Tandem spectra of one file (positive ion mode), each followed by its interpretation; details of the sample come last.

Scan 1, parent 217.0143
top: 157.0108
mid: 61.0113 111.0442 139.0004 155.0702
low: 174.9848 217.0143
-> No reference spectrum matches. No confident formula. RT 125 s.

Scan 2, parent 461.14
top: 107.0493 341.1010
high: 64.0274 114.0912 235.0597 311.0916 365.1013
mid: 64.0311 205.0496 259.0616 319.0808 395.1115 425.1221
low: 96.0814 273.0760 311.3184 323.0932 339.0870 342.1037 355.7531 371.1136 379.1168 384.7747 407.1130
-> Likely metal adduct ion. (p = 0.51). RT 126 s.

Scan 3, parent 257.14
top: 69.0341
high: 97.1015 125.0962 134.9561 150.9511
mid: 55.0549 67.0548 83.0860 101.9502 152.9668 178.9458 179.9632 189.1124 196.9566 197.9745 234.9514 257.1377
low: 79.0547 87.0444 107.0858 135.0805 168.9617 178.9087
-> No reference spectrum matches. No confident formula. Fragments with one fitting formula: 97.1015 C7H13+, 83.0860 C6H11+, 69.0341 C4H5O+, 67.0548 C5H7+, 55.0549 C4H7+. RT 123 s.

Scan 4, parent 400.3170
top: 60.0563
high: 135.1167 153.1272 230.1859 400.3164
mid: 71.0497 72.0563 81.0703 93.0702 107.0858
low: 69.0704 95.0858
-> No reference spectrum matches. No confident formula. Fragments with one fitting formula: 107.0858 C8H11+, 93.0702 C7H9+, 81.0703 C6H9+, 71.0497 C4H7O+. RT 124 s.

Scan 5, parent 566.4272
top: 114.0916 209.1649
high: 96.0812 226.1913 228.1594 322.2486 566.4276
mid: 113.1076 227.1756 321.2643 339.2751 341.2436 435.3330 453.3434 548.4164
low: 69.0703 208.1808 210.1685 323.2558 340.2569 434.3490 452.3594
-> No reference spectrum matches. No confident formula. Fragments with one fitting formula: 113.1076 C6H13N2+, 96.0812 C6H10N+. RT 128 s.

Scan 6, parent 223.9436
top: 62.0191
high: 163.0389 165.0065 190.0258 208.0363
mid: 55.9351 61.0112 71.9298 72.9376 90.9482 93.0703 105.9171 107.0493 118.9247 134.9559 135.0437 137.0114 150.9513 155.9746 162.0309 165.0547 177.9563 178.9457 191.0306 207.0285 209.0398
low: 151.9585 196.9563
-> Likely inorganic or metal-containing ion. (p = 0.80). RT 124 s.

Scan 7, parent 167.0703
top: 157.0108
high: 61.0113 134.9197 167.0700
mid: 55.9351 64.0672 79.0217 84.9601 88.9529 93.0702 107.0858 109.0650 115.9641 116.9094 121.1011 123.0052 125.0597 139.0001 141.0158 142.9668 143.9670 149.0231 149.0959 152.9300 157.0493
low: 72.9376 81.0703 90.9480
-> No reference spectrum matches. No confident formula. Fragments with one fitting formula: 107.0858 C8H11+, 93.0702 C7H9+. RT 124 s.

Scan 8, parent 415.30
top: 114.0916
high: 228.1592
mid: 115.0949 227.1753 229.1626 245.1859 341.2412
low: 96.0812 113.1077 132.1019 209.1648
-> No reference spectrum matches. No confident formula. RT 127 s.

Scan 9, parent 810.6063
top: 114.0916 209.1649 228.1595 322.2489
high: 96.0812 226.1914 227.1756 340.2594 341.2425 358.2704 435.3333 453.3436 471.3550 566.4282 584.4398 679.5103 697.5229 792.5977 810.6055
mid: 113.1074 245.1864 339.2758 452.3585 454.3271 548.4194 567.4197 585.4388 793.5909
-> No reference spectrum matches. No confident formula. Fragments with one fitting formula: 113.1074 C6H13N2+, 96.0812 C6H10N+. RT 128 s.

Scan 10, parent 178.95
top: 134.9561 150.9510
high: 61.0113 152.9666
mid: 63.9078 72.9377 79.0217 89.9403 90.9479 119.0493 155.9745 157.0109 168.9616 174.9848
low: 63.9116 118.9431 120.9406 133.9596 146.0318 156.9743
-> Likely inorganic or metal-containing ion. (p = 0.80). RT 122 s.

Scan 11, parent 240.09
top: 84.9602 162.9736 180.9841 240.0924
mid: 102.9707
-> Likely inorganic or metal-containing ion. (p = 0.80). RT 128 s.

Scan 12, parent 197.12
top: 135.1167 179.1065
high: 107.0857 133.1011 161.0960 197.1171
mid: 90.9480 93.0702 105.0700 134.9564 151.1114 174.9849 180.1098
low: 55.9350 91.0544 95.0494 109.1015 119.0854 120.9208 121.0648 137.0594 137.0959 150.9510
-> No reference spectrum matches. No confident formula. RT 124 s.

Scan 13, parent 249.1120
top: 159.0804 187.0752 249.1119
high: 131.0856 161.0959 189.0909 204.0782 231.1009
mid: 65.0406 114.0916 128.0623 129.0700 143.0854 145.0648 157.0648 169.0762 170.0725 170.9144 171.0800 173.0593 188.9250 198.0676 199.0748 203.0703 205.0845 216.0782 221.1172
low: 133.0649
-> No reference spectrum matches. No confident formula. Fragments with one fitting formula: 143.0854 C11H11+, 131.0856 C10H11+, 129.0700 C10H9+. RT 121 s.

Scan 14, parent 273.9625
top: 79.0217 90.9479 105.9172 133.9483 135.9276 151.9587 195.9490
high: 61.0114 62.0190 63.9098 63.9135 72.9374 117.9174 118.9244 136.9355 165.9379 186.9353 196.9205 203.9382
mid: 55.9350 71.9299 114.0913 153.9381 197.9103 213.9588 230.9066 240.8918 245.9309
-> Likely inorganic or metal-containing ion. (p = 0.80). RT 126 s.

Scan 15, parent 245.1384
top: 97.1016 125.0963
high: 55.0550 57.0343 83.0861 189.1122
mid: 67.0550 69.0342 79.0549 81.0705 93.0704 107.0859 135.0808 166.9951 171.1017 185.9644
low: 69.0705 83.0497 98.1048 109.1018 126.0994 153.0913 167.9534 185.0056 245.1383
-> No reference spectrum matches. No confident formula. Fragments with one fitting formula: 107.0859 C8H11+, 97.1016 C7H13+, 93.0704 C7H9+, 83.0861 C6H11+, 81.0705 C6H9+, 79.0549 C6H7+, 69.0342 C4H5O+, 67.0550 C5H7+, 57.0343 C3H5O+, 55.0550 C4H7+. RT 128 s.

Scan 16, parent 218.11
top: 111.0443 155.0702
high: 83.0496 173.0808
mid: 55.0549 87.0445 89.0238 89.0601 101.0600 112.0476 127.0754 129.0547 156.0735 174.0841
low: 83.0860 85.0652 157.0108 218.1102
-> [M+H]+ of C10H16O5; best candidate, uncertain: Lactone G (AA-DEG), O=C1CCCCC(=O)OCCOCCO1. What was isolated is the M+1 isotope of that ion. (p = 0.56). RT 127 s.

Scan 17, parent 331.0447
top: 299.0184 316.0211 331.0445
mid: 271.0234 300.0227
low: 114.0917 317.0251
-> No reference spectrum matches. No confident formula. RT 129 s.

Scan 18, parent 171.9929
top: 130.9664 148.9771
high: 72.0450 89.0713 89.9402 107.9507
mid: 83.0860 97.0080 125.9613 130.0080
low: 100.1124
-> Likely inorganic or metal-containing ion. (p = 0.80). RT 124 s.

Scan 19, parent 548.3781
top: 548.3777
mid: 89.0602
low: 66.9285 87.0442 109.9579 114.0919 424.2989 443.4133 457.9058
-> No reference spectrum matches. No confident formula. Fragments with one fitting formula: 114.0919 C6H12NO+, 89.0602 C4H9O2+, 87.0442 C4H7O2+. RT 121 s.

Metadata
Organism or sample type: Euphorbiaceae
Instrument: Q-Exactive Plus
Preparation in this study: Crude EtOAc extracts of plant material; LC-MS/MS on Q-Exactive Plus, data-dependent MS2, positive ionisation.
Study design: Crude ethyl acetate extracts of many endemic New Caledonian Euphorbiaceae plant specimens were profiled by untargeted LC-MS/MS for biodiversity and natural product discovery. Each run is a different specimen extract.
Setting: New Caledonia
Material: plant crude extract
Extract: ethyl acetate
Method: Q-Exactive Plus, ddMS2, positive mode
Data set: New Caledonian Euphorbiaceae part2
